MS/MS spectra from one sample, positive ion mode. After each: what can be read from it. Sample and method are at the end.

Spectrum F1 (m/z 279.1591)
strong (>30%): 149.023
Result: Tentatively Dibutyl phthalate, CCCCOC(=O)c1ccccc1C(=O)OCCCC or a related isomer (C16H22O4, [M+H]+). Likely class: Benzene and substituted derivatives. tR 491 s. Collision energy 30.
Peak assignments: m/z 149.023 C8H5O3+
Structure candidates for C16H22O4 [M+H]+, most likely first: 0.44 Dibutyl phthalate, CCCCOC(=O)c1ccccc1C(=O)OCCCC | 0.05 Diisobutyl phthalate, CC(C)COC(=O)c1ccccc1C(=O)OCC(C)C | 0.04 Octyl hydrogen phthalate, CCCCCCCCOC(=O)c1ccccc1C(=O)O | 0.03 Butyl isobutyl phthalate, CCCCOC(=O)c1ccccc1C(=O)OCC(C)C | 0.44 not listed

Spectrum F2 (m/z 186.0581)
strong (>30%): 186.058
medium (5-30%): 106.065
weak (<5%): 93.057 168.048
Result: Ion formula probably C8H12NO2S+. The call may need more than this one scan. tR 492 s. Collision energy 30.
Peak assignments: m/z 93.057 C6H7N+• | m/z 106.065 C7H8N+ (loss of CH4O2S) | m/z 168.048 C8H10NOS+ (loss of H2O) | m/z 186.058 C8H12NO2S+ (precursor)

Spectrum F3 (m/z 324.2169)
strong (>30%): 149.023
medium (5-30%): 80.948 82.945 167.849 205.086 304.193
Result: Ion C18H30NO4+, likely [M+NH4]+ of C18H26O4; structure open. Likely class: Benzene and substituted derivatives. tR 492 s. Collision energy 30.
Peak assignments: m/z 149.023 C8H5O3+
Structure candidates for C18H26O4 [M+NH4]+, most likely first: 0.12 1-O-butyl 2-O-hexyl benzene-1,2-dicarboxylate, CCCCCCOC(=O)c1ccccc1C(=O)OCCCC | 0.88 not listed

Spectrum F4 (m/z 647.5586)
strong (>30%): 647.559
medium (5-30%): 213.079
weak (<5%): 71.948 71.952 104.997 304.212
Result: The ion is C39H76NaO5+. This ion alone may not settle the call. tR 493 s. Collision energy 30.

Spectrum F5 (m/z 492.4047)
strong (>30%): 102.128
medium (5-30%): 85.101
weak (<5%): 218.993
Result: Ion formula probably C30H54NO4+. tR 493 s. Collision energy 30.
Peak assignments: m/z 85.101 C6H13+ | m/z 102.128 C6H16N+

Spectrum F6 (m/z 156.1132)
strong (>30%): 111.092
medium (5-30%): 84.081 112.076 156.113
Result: Ion C7H14N3O+, likely [M+H]+ of C7H13N3O; structure open. Likely class: Carboxylic acids and derivatives. tR 493 s. Collision energy 30.
Peak assignments: m/z 84.081 C5H10N+ (loss of C2H4N2O) | m/z 111.092 C6H11N2+ (loss of CH3NO) | m/z 112.076 C6H10NO+ (loss of CH4N2) | m/z 156.113 C7H14N3O+ (precursor)

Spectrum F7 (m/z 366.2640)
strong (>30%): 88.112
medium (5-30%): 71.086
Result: Ion formula probably C21H36NO4+. tR 493 s. Collision energy 30.
Peak assignments: m/z 71.086 C5H11+ | m/z 88.112 C5H14N+

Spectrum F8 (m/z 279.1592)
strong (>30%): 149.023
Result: Tentatively Dibutyl phthalate, CCCCOC(=O)c1ccccc1C(=O)OCCCC or a related isomer (C16H22O4, [M+H]+). Likely class: Benzene and substituted derivatives. tR 494 s. Collision energy 30.
Peak assignments: m/z 149.023 C8H5O3+
Structure candidates for C16H22O4 [M+H]+, most likely first: 0.44 Dibutyl phthalate, CCCCOC(=O)c1ccccc1C(=O)OCCCC | 0.07 Diisobutyl phthalate, CC(C)COC(=O)c1ccccc1C(=O)OCC(C)C | 0.05 Octyl hydrogen phthalate, CCCCCCCCOC(=O)c1ccccc1C(=O)O | 0.44 not listed

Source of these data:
Organism: Homo sapiens
MS platform: Thermo Q Exactive HF hybrid Orbitrap
Study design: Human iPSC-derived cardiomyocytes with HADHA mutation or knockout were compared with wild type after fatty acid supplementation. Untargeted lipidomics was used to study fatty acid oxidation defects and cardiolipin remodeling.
Method: reversed phase C18, positive mode
Genotype: wild type
Time: 12 days
Material: iPSC-derived cardiomyocytes
Mass range: lowmz
Treatment: fatty acid supplementation
Project: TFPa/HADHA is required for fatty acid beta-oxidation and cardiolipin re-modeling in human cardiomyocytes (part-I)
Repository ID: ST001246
